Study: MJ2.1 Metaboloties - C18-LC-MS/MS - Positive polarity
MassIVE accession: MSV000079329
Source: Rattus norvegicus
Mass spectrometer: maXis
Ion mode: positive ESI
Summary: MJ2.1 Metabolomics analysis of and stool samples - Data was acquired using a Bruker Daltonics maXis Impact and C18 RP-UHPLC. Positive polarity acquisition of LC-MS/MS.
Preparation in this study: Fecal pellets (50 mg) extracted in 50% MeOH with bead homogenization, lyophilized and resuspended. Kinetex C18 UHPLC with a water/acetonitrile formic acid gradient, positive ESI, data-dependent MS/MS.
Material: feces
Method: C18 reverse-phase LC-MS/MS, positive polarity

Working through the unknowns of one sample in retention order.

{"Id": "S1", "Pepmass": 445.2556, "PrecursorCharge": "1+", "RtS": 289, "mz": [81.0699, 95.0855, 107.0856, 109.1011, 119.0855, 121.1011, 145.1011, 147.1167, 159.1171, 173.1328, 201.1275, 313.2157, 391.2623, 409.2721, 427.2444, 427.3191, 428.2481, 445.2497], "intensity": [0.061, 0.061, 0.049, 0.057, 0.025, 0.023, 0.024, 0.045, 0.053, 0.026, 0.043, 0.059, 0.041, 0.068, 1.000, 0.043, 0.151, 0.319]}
Ion C24H38NaO6+, likely [M+Na]+ of C24H38O6; structure open.
Fragment ions: 81.0699 C6H9+; 95.0855 C7H11+; 107.0856 C8H11+; 109.1011 C8H13+; 147.1167 C11H15+; 159.1171 C12H15+; 201.1275 C14H17O+; 313.2157 C21H29O2+ loss of C3H9NaO4; 427.2444 C24H36NaO5+ loss of H2O

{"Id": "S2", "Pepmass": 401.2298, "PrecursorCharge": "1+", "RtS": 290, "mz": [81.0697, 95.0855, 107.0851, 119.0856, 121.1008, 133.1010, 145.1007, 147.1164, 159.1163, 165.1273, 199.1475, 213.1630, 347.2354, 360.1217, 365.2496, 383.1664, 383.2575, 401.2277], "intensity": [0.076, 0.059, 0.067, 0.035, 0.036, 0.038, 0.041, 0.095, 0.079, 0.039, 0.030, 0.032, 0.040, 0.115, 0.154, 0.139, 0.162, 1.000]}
Ion formula probably C22H34NaO5+. The call may need more than this one scan.
Fragment ions: 81.0697 C6H9+; 95.0855 C7H11+; 107.0851 C8H11+; 119.0856 C9H11+; 121.1008 C9H13+; 133.1010 C10H13+; 145.1007 C11H13+; 147.1164 C11H15+; 159.1163 C12H15+; 165.1273 C11H17O+; 199.1475 C15H19+; 213.1630 C16H21+ loss of C6H13NaO5; 401.2277 C22H34NaO5+ precursor

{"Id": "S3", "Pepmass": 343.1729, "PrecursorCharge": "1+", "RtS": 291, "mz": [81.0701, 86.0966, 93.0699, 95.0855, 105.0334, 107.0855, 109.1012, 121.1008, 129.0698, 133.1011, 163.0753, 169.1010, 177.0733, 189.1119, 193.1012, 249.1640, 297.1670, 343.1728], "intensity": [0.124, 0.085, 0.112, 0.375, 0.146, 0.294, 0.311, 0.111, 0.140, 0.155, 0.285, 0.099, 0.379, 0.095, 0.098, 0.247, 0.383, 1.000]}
Mass differences fit CH2O2 to 297.1670. Small ions: 169.1010 C13H13+, 133.1011 C10H13+, 129.0698 C10H9+, 121.1008 C9H13+, 109.1012 C8H13+, 107.0855 C8H11+, 95.0855 C7H11+, 93.0699 C7H9+, 86.0966 C5H12N+, 81.0701 C6H9+.

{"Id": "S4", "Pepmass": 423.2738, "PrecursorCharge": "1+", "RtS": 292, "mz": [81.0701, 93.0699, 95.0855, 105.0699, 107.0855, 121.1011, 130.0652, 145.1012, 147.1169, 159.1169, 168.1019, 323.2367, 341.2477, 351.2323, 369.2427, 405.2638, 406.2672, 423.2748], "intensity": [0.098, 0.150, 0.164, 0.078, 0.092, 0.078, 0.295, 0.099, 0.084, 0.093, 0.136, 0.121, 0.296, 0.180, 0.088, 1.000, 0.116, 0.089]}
Ion C24H39O6+, likely [M+H]+ of C24H38O6; structure open. This scan alone may not settle the call.
Fragment ions: 81.0701 C6H9+; 93.0699 C7H9+; 95.0855 C7H11+; 105.0699 C8H9+; 107.0855 C8H11+; 121.1011 C9H13+; 145.1012 C11H13+; 147.1169 C11H15+; 159.1169 C12H15+; 323.2367 C23H31O+ loss of CH8O5; 341.2477 C23H33O2+ loss of CH6O4; 351.2323 C24H31O2+ loss of H8O4; 369.2427 C24H33O3+ loss of 3 H2O; 405.2638 C24H37O5+ loss of H2O; 423.2748 C24H39O6+ precursor

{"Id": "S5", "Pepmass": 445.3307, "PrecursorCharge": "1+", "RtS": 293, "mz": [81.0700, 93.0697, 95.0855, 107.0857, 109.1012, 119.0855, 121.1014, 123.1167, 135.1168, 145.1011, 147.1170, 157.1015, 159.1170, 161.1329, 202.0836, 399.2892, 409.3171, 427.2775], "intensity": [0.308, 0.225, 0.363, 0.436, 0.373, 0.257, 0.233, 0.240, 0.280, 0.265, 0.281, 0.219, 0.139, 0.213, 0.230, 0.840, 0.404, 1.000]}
Ion formula probably C28H45O4+.
Fragment ions: 81.0700 C6H9+; 93.0697 C7H9+; 95.0855 C7H11+; 107.0857 C8H11+; 109.1012 C8H13+; 119.0855 C9H11+; 121.1014 C9H13+; 123.1167 C9H15+; 135.1168 C10H15+; 145.1011 C11H13+; 147.1170 C11H15+; 157.1015 C12H13+; 159.1170 C12H15+; 161.1329 C12H17+; 399.2892 C26H39O3+ loss of C2H6O

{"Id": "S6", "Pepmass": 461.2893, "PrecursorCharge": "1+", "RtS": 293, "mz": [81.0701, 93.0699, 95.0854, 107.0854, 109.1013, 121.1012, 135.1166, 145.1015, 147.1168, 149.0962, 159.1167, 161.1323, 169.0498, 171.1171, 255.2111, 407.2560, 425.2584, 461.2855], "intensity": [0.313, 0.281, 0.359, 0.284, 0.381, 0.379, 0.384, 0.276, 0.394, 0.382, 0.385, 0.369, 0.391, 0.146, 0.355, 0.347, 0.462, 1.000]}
Small ions: 171.1171 C13H15+, 161.1323 C12H17+, 159.1167 C12H15+, 149.0962 C10H13O+, 147.1168 C11H15+, 145.1015 C11H13+, 135.1166 C10H15+, 121.1012 C9H13+, 109.1013 C8H13+, 107.0854 C8H11+, 95.0854 C7H11+, 93.0699 C7H9+, 81.0701 C6H9+.

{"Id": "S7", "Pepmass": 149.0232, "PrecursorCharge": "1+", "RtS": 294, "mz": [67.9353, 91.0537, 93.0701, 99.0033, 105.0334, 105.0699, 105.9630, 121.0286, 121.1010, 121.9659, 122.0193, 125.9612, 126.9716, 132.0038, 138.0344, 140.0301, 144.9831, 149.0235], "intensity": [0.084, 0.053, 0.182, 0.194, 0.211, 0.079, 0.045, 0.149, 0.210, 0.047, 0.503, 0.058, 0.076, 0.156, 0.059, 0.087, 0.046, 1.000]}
The ion is C8H5O3+. This scan alone may not settle the call.

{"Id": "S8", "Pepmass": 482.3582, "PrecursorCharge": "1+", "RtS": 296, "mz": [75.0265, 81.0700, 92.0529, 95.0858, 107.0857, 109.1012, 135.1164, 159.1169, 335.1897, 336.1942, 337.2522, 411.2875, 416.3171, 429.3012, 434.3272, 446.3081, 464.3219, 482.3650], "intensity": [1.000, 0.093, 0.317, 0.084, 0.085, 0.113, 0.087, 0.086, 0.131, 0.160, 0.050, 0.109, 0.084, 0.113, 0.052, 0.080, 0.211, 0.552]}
Small ions: 159.1169 C12H15+, 135.1164 C10H15+, 109.1012 C8H13+, 107.0857 C8H11+, 95.0858 C7H11+, 81.0700 C6H9+.

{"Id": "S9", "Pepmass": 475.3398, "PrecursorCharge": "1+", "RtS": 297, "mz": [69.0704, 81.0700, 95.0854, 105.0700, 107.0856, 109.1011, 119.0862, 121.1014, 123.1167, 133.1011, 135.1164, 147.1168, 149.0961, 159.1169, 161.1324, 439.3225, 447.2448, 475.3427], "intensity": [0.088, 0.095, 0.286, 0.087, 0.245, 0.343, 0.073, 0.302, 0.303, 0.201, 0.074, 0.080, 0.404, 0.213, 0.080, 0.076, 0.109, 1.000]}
Ion formula probably C29H47O5+.
Fragment ions: 69.0704 C5H9+; 81.0700 C6H9+; 95.0854 C7H11+; 105.0700 C8H9+; 107.0856 C8H11+; 109.1011 C8H13+; 119.0862 C9H11+; 121.1014 C9H13+; 123.1167 C9H15+; 133.1011 C10H13+; 135.1164 C10H15+; 147.1168 C11H15+; 149.0961 C10H13O+; 159.1169 C12H15+; 161.1324 C12H17+; 439.3225 C29H43O3+ loss of 2 H2O; 475.3427 C29H47O5+ precursor

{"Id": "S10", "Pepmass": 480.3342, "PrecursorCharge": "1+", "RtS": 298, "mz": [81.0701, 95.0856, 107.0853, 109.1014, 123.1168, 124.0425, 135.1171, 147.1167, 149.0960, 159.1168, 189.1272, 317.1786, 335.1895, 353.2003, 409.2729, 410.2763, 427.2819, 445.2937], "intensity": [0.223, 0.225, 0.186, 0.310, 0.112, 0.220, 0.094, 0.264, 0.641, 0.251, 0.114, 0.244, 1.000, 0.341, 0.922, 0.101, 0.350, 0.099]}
Ion C27H46NO6+, likely [M+NH4]+ of C27H42O6; structure open. This scan alone may not settle the call.
Fragment ions: 81.0701 C6H9+; 95.0856 C7H11+; 107.0853 C8H11+; 109.1014 C8H13+; 123.1168 C9H15+; 135.1171 C10H15+; 147.1167 C11H15+; 149.0960 C10H13O+; 159.1168 C12H15+; 189.1272 C13H17O+; 409.2729 C27H37O3+ loss of H9NO3; 445.2937 C27H41O5+ loss of H2O + NH3

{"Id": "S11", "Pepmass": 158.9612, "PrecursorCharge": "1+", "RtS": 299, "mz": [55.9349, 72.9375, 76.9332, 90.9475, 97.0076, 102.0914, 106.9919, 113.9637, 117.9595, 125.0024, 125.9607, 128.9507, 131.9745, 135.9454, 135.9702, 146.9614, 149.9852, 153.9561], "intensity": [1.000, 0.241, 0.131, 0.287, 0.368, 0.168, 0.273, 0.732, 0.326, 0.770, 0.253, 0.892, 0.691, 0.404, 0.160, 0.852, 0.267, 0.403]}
Likely inorganic or metal-containing ion.

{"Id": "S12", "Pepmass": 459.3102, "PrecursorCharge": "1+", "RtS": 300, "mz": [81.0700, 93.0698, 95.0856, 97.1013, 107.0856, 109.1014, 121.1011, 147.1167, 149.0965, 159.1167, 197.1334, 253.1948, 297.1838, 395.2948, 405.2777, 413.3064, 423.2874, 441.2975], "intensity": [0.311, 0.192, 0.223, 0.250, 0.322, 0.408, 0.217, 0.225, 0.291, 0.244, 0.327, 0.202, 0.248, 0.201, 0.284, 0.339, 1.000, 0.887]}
The ion is C28H43O5+.
Fragment ions: 81.0700 C6H9+; 93.0698 C7H9+; 95.0856 C7H11+; 97.1013 C7H13+; 107.0856 C8H11+; 109.1014 C8H13+; 121.1011 C9H13+; 147.1167 C11H15+; 149.0965 C10H13O+; 159.1167 C12H15+; 197.1334 C15H17+; 253.1948 C19H25+; 297.1838 C20H25O2+ loss of C8H18O3; 395.2948 C27H39O2+ loss of CH2O2 + H2O; 405.2777 C28H37O2+ loss of 3 H2O; 413.3064 C27H41O3+ loss of CH2O2

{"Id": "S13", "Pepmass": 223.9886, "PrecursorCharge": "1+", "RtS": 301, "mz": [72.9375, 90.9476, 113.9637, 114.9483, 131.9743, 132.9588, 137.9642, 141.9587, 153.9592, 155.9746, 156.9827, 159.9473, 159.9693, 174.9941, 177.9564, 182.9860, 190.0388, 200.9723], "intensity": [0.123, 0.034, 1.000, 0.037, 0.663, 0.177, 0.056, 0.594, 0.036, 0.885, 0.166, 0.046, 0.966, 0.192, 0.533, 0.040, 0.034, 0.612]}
Likely inorganic or metal-containing ion.

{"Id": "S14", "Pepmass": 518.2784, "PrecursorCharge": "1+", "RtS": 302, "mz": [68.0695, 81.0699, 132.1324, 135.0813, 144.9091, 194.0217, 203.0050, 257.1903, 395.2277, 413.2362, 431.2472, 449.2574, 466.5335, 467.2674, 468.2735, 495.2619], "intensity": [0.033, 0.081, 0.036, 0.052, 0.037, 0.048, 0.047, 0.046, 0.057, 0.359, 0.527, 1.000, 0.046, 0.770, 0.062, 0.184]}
Small ions: 135.0813 C9H11O+, 81.0699 C6H9+.

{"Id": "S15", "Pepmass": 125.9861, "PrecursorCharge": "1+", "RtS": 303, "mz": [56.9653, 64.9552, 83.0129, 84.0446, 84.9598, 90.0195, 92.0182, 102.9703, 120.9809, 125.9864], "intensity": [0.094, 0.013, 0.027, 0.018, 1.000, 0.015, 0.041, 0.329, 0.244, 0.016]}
Probably not a sample metabolite as such: calcium adduct ion, CaC3H4NO2+.
